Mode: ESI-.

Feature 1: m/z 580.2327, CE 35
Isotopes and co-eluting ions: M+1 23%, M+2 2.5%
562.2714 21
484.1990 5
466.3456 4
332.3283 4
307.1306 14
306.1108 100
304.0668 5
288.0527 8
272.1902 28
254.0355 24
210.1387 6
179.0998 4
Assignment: Formula candidates: C20H43N3O12PS-, score 0.39. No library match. Elutes at 59.0 min.

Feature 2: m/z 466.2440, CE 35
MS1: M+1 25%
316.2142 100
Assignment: Ion formula probably C24H36NO8-. This scan alone may not settle the call. Estimated probability 0.81. Elutes at 59.1 min.
Peak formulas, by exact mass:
- 316.2142 = C16H30NO5-

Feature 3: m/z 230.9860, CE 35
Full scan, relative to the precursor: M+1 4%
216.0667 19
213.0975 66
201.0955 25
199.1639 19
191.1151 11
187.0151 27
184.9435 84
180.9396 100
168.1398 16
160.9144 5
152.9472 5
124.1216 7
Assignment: Mass differences fit C2H6O to 184.9435. Formula: undetermined. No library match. Elutes at 59.0 min.

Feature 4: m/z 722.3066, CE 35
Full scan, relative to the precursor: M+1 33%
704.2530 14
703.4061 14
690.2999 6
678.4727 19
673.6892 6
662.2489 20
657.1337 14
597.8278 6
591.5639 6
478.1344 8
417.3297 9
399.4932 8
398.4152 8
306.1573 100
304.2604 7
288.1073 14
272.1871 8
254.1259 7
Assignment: Formula candidates: C42H45FN3O5S-, score 0.22. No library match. Elutes at 59.0 min.

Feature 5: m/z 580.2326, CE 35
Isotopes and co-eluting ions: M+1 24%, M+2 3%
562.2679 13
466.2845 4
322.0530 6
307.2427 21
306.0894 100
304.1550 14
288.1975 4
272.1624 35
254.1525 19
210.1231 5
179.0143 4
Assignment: Formula candidates: C27H38N3O9S-, score 0.12. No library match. Elutes at 59.1 min.

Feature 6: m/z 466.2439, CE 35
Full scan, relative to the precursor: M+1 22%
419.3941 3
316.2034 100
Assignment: Ion formula probably C24H36NO8-. This scan alone may not settle the call. Estimated probability 0.81. Elutes at 59.1 min.
Peak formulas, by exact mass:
- 316.2034 = C20H28O3-•

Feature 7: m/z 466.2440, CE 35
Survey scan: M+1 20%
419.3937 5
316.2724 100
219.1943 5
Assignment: Ion formula probably C24H36NO8-. This scan alone may not settle the call. Some main peaks are unassigned, so the spectrum may be mixed. Elutes at 59.0 min.

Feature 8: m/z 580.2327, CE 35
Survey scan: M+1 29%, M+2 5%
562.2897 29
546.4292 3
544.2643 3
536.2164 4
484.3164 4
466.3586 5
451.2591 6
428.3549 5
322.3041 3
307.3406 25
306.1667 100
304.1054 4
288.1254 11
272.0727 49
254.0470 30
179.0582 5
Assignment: Formula candidates: C27H38N3O9S-, score 0.20. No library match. Elutes at 59.0 min.

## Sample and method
Listed for the study as a whole: Petroselinum crispum, blank sample
MS platform: LTQ-FT (Thermo Fisher Scientific)
Sample metadata: tissue: root; organism: Petroselinum crispum; treatment: cultivation shelf grown; cultivar: Paramount
Project: LC-MS analysis of parsley
Accession: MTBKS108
